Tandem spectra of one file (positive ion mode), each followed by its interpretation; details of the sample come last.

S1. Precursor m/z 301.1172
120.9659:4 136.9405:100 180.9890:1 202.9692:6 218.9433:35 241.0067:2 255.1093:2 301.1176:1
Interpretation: Best ion formula, uncertain: C16H17N2O4+. Possibly formed in the source. Some main peaks are unassigned, so the spectrum may be mixed. It comes off at 0.4 min.

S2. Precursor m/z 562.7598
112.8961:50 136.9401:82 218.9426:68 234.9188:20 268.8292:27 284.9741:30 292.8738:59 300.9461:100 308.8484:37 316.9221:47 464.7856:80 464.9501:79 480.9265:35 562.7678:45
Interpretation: Likely inorganic or metal-containing ion. It comes off at 0.4 min.

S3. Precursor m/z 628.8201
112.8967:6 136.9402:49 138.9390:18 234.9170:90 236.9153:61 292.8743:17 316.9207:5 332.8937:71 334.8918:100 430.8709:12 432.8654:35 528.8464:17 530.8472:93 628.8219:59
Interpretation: Likely inorganic or metal-containing ion. It comes off at 0.4 min.

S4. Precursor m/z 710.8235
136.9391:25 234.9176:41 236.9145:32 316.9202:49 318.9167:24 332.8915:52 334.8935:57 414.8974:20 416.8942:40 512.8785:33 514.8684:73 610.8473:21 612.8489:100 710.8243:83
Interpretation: Reads as salt cluster ion (C9H13O20PNa7K2+). It comes off at 0.4 min.

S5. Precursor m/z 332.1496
77.0393:1 105.0341:11[C7H5O+ benzoyl] 149.0599:100[C9H9O2+ (piece *CCOC(=O)c1ccccc1)] 315.1219:11[C18H19O5+ (NH3 lost)] 332.1500:3[C18H22NO5+ (precursor)]
Interpretation: [M+NH4]+ of C18H18O5, probably Diethylene glycol dibenzoate, O=C(OCCOCCOC(=O)c1ccccc1)c1ccccc1. Likely class: Benzene and substituted derivatives. It comes off at 0.7 min.
Structure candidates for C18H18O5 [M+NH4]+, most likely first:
Diethylene glycol dibenzoate, O=C(OCCOCCOC(=O)c1ccccc1)c1ccccc1, p=87%
not listed, p=13%

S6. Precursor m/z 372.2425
57.0717:4 59.0643:5 89.0624:11 107.0713:26[C4H11O3+] 187.0299:17 275.2577:100[C16H35O3+ (H3NO3S lost)] 292.2846:28 319.2558:10 331.0485:7 337.2836:6 355.1090:22 355.1222:10 355.2143:41[C16H35O6S+ (NH3 lost)] 372.2453:22[C16H38NO6S+ (precursor)]
Interpretation: Tentatively 2-(2-dodecoxyethoxy)ethyl hydrogen sulfate, CCCCCCCCCCCCOCCOCCOS(=O)(=O)O or a related isomer (C16H34O6S, [M+NH4]+). It comes off at 0.9 min.
Structure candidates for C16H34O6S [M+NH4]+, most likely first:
2-(2-dodecoxyethoxy)ethyl hydrogen sulfate, CCCCCCCCCCCCOCCOCCOS(=O)(=O)O, p=58%
not listed, p=42%

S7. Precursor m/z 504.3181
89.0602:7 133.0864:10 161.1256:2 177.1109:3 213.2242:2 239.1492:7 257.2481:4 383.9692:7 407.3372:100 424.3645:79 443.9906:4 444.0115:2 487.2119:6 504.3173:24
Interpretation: Mass differences fit SO3 to 424.3645. By mass alone: 89.0602 C4H9O2+. It comes off at 0.9 min.

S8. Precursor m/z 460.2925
85.1025:2 89.0598:4[C4H9O2+] 133.0878:3 151.0940:2 177.1145:1 195.1234:13[C8H19O5+] 257.2495:4[C16H33O2+] 319.2792:3 363.3129:100[C20H43O5+ (H3NO3S lost)] 380.3366:38 389.3371:4 401.1855:3 443.3196:4
Interpretation: Tentatively CCCCCCCCCCCCOCCOCCOCCOCCOS(=O)(=O)O or a related isomer (C20H42O8S, [M+NH4]+). Likely class: Organic sulfuric acids and derivatives. It comes off at 1.0 min.
Structure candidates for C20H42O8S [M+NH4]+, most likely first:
CCCCCCCCCCCCOCCOCCOCCOCCOS(=O)(=O)O, p=69%
not listed, p=31%

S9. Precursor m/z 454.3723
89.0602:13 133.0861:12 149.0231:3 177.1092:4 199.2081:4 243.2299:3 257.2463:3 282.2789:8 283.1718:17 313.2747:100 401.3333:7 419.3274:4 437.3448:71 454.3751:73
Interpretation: Best ion formula, uncertain: C23H52NO7+. It comes off at 1.6 min.

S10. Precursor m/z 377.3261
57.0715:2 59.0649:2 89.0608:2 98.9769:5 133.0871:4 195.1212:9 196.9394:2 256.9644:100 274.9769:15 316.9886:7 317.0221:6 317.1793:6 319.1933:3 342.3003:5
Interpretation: Best ion formula, uncertain: C21H45O5+. Some main peaks are unassigned, so the spectrum may be mixed. It comes off at 1.9 min.

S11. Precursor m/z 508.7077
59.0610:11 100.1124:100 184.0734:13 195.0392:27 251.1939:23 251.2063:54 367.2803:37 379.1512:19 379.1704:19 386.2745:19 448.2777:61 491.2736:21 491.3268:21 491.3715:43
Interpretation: By mass alone: 100.1124 C6H14N+, 59.0610 C2H7N2+. It comes off at 2.0 min.

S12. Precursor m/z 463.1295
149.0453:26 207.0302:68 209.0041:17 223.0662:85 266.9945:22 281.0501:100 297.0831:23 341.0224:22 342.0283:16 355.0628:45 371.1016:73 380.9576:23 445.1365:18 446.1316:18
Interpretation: Likely siloxane background ion. It comes off at 2.2 min.

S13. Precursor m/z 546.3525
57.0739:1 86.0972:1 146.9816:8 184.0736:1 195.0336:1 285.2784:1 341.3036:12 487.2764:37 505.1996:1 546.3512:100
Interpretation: Likely the lipid LPC 18:0 (C26H54NO7P, [M+Na]+). It comes off at 2.4 min.

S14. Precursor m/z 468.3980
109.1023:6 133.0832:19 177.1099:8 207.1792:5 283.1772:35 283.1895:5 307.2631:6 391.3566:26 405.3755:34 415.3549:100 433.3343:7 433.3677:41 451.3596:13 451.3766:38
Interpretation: Mass differences fit NH3 to 451.3766. By mass alone: 109.1023 C8H13+. It comes off at 2.4 min.

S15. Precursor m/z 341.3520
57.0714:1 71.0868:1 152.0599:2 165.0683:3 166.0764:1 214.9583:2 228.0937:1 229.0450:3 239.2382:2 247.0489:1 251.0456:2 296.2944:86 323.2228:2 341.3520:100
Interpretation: Ranked ion formulas (unconfirmed): C21H45N2O+ (score 0.28, explains 43%). It comes off at 3.0 min.

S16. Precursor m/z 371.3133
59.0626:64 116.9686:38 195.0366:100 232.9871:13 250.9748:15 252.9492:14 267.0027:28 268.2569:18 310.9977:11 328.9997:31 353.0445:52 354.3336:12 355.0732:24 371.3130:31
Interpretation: Best ion formula, uncertain: C22H43O4+. This spectrum alone may not be enough to confirm it. Some main peaks are unassigned, so the spectrum may be mixed. It comes off at 3.1 min.

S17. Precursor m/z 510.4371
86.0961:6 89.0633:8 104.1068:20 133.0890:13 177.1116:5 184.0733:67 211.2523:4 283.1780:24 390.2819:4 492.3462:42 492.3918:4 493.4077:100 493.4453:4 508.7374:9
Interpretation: By mass alone: 104.1068 C5H14NO+, 86.0961 C5H12N+. It comes off at 3.2 min.

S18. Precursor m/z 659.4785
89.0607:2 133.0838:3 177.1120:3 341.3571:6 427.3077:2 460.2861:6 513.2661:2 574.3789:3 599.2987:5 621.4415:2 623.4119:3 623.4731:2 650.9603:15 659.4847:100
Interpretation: By mass alone: 89.0607 C4H9O2+. It comes off at 3.6 min.

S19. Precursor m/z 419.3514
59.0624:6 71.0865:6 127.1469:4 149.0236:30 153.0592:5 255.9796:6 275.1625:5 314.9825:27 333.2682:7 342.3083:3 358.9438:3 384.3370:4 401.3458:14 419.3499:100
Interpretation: Mass differences fit H2O to 401.3458. By mass alone: 71.0865 C5H11+. It comes off at 3.6 min.

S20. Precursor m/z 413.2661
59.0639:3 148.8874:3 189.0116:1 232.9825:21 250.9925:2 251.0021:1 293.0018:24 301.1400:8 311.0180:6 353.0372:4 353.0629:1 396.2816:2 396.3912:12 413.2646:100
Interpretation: Best ion formula, uncertain: C24H38NaO4+. It comes off at 3.8 min.

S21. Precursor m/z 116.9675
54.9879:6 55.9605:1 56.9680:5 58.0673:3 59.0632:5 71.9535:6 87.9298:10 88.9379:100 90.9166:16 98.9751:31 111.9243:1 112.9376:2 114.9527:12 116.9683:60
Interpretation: Likely inorganic or metal-containing ion. It comes off at 4.0 min.

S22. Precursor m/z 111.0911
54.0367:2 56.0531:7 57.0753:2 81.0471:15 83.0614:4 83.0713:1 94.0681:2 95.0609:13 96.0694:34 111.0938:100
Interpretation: Mass differences fit C2H4 to 83.0614. By mass alone: 95.0609 C5H7N2+, 83.0614 C4H7N2+. It comes off at 4.0 min.

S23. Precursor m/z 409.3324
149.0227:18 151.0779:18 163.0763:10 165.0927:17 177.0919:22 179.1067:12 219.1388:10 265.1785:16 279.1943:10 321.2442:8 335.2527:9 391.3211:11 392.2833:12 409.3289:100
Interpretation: No confident match or formula. It comes off at 5.1 min.

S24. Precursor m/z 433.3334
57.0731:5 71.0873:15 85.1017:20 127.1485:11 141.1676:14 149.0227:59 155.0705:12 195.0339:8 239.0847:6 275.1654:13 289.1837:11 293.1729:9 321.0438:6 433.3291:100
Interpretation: By mass alone: 127.1485 C9H19+, 85.1017 C6H13+. It comes off at 5.1 min.

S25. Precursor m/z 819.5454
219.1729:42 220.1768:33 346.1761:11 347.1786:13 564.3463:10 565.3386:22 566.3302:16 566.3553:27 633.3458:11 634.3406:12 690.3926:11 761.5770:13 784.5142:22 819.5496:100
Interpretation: Best ion formula, uncertain: C48H73N4O7+. The selected precursor is its M+2 isotope peak. It comes off at 5.4 min.

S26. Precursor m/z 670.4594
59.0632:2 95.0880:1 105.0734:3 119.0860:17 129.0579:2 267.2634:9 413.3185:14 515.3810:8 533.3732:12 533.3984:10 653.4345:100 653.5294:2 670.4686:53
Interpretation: C40H64NO7+; most likely C40H60O7 as [M+NH4]+. No structure assigned. It comes off at 5.5 min.

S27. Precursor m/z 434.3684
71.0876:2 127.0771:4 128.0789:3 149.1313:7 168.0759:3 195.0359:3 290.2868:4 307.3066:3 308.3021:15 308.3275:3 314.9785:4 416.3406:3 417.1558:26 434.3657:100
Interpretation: No confident match or formula. It comes off at 5.5 min.

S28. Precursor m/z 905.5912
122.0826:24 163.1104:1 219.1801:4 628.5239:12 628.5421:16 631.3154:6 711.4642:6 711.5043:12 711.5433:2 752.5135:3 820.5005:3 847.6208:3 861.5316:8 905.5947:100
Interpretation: Best ion formula, uncertain: C47H87NO13P+. The selected precursor is its M+1 isotope peak. It comes off at 5.8 min.

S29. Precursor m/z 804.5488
146.9835:1[C4H4O4P+] 184.0735:4 599.5011:2 621.4838:13 745.4753:14[C41H71NaO8P+ (C3H9N lost)] 745.5449:1 746.5580:4 801.9991:1 804.5490:100[C44H80NNaO8P+ (precursor)]
Interpretation: C44H80NNaO8P+; most likely C44H80NO8P as [M+Na]+. No structure assigned. It comes off at 6.1 min.

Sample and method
Sample origin: Homo sapiens
Study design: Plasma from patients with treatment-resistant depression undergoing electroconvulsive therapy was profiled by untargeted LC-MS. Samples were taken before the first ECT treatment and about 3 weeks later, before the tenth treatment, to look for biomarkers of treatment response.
Run details: method: QTOF positive mode; clinical group: treatment-resistant depression; treatment: electroconvulsive therapy; material: blood plasma; time: baseline before first ECT
Study: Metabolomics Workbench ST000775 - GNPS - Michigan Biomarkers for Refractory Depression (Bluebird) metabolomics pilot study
